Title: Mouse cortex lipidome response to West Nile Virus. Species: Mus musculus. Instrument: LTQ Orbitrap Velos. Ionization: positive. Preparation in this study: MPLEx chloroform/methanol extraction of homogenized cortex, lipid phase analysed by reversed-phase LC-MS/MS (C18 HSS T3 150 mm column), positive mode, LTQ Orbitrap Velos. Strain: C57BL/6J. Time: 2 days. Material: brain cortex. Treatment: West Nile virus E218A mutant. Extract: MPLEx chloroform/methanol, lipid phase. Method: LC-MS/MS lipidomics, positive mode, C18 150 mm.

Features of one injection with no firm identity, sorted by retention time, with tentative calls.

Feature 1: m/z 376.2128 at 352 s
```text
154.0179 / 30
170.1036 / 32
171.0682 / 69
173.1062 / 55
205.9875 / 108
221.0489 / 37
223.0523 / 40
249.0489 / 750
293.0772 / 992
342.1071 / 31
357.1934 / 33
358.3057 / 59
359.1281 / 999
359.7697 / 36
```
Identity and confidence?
Best ion formula, uncertain: C21H31ClN3O+. A better scan would help confirm this. Some main peaks are unassigned, so the spectrum may be mixed.

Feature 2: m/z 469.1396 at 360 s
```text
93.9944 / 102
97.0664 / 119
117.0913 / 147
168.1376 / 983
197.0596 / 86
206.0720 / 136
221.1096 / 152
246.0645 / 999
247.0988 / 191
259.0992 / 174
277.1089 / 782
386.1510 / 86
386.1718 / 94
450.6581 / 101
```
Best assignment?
Best ion formula, uncertain: C24H28Cl2N2NaO2+. This ion alone may not settle the call. Confidence 0.51.
Annotated peaks: 117.0913 = C6H13O2+ | 168.1376 = C10H18NO+ | 206.0720 = C12H13ClN+ | 246.0645 = C12H14ClNNaO+

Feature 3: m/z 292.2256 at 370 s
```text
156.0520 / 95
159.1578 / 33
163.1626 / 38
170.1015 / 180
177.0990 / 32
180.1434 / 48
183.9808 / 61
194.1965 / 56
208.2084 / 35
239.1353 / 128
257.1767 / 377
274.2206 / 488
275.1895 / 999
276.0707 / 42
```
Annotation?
Best ion formula, uncertain: C18H30NO2+.

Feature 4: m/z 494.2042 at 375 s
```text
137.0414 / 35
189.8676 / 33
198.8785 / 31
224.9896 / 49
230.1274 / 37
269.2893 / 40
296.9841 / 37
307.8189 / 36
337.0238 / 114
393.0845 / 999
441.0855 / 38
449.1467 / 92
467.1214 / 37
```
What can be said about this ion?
Candidate ion formulas, none certain: C30H28N3O4+ (51% of fragment height).

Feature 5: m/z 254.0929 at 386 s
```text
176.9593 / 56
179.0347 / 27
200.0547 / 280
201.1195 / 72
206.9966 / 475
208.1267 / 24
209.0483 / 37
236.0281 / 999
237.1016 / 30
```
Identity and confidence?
Ion formula C13H17ClNO2+; adduct and structure open. A better scan would help confirm this. Some main peaks are unassigned, so the spectrum may be mixed.

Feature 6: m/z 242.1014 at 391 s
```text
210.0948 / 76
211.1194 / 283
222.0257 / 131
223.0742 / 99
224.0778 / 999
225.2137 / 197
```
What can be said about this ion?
Best ion formula, uncertain: C11H16NO5+. A better scan would help confirm this. Some main peaks are unassigned, so the spectrum may be mixed.

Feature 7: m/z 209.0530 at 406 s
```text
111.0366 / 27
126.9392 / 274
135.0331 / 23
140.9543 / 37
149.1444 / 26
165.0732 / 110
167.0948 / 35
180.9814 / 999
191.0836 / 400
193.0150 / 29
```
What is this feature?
Best ion formula, uncertain: C12H12ClO+. The selected precursor is its M+2 isotope peak.

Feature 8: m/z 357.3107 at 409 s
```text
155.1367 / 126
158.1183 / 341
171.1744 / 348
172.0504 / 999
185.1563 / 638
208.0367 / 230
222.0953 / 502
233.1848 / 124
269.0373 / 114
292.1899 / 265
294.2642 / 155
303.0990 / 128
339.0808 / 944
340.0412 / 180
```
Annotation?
Best ion formula, uncertain: C20H41N2O3+. A better scan would help confirm this. Some main peaks are unassigned, so the spectrum may be mixed.

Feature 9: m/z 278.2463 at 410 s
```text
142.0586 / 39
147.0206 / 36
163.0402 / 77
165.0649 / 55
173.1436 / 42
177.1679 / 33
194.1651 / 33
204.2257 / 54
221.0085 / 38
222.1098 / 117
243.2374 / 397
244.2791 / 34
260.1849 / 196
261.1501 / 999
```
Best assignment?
Ion formula C18H32NO+; adduct and structure open. A better scan would help confirm this. Some main peaks are unassigned, so the spectrum may be mixed.

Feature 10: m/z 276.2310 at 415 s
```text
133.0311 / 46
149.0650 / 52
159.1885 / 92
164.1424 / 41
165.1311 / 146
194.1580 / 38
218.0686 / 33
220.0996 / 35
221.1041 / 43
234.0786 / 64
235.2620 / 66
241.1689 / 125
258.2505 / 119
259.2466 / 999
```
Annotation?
Ion formula C18H30NO+; adduct and structure open. A better scan would help confirm this. Some main peaks are unassigned, so the spectrum may be mixed.

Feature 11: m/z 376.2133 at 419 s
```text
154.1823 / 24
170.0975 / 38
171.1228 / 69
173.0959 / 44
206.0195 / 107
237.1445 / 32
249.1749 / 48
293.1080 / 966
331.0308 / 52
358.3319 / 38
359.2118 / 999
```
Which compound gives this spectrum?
Best ion formula, uncertain: C21H31ClN3O+. A better scan would help confirm this.

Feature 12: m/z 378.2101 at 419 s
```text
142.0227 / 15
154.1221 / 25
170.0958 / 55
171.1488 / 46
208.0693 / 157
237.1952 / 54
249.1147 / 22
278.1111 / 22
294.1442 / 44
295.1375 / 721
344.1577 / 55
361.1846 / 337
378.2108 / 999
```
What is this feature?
Best ion formula, uncertain: C21H31ClN3O+. The selected precursor is its M+2 isotope peak.

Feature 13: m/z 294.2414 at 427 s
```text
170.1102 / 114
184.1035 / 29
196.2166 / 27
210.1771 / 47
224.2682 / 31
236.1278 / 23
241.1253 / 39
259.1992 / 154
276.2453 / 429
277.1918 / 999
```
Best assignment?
Ion formula C18H32NO2+; adduct and structure open. A better scan would help confirm this. Some main peaks are unassigned, so the spectrum may be mixed.

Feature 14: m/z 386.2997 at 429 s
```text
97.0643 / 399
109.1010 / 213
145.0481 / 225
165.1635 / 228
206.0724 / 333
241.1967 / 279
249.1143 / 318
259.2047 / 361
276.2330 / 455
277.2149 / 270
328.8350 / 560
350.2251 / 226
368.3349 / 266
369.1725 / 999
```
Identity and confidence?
By mass alone: 165.1635 C12H21+, 109.1010 C8H13+, 97.0643 C6H9O+.

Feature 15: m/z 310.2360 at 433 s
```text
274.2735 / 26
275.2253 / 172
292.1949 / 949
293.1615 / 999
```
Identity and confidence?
Ion formula C18H32NO3+; adduct and structure open. A better scan would help confirm this. Some main peaks are unassigned, so the spectrum may be mixed.
